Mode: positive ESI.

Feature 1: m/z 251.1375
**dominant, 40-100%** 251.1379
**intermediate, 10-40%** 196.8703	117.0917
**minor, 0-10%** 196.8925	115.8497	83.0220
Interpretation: C11H20N2NaO3+; most likely C11H20N2O3 as [M+Na]+. No structure assigned. This ion alone may not settle the call. Estimated probability 0.90. Eluted at 28 s.
Peaks: 251.1379 C11H20N2NaO3+ precursor; 117.0917 C6H13O2+ loss of C5H7N2NaO

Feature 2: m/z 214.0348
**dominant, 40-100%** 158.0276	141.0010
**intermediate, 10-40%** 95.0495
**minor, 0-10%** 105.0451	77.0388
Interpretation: Unassigned. Eluted at 677 s.

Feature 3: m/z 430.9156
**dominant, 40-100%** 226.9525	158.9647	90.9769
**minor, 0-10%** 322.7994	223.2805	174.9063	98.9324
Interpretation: Likely salt cluster ion: C6H6O12Na7+. Estimated probability 0.84. Eluted at 249 s.

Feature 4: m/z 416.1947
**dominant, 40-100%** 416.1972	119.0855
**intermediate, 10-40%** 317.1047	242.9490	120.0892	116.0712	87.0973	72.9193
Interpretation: Fragments with one fitting formula: 119.0855 C9H11+, 116.0712 C5H10NO2+. Eluted at 24 s.

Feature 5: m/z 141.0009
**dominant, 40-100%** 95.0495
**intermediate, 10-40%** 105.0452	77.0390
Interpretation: Composition C6H5O2S+; not identified further. Some main peaks are unassigned, so the spectrum may be mixed. Eluted at 264 s.

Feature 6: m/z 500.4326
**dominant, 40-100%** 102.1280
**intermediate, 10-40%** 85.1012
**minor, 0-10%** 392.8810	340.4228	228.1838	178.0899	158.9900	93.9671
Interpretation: Fragments with one fitting formula: 102.1280 C6H16N+, 85.1012 C6H13+. Ranked ion formulas (unconfirmed): C29H58NO5+ (score 0.77, explains 50%). Eluted at 195 s.

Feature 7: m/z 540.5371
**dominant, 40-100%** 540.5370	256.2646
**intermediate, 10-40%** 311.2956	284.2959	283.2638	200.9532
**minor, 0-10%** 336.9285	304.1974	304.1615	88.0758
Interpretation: Composition C34H70NO3+; not identified further. A better scan would help confirm this. Estimated probability 0.97. Eluted at 328 s.
Peaks: 540.5370 C34H70NO3+ precursor; 311.2956 C20H39O2+; 284.2959 C18H38NO+; 283.2638 C18H35O2+; 256.2646 C16H34NO+; 88.0758 C4H10NO+

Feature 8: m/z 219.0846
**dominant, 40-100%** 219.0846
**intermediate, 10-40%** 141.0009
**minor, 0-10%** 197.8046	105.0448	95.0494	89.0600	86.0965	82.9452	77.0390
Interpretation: Ion formula probably C7H16NaO6+. This ion alone may not settle the call. Eluted at 24 s.

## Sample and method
Organism or sample type: Homo sapiens
MS platform: Thermo Q Exactive Plus Orbitrap
Study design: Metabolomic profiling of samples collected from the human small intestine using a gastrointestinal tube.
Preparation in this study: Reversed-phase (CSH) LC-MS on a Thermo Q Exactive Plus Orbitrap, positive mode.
Title: ST001794 GI tube dataset CSHpos
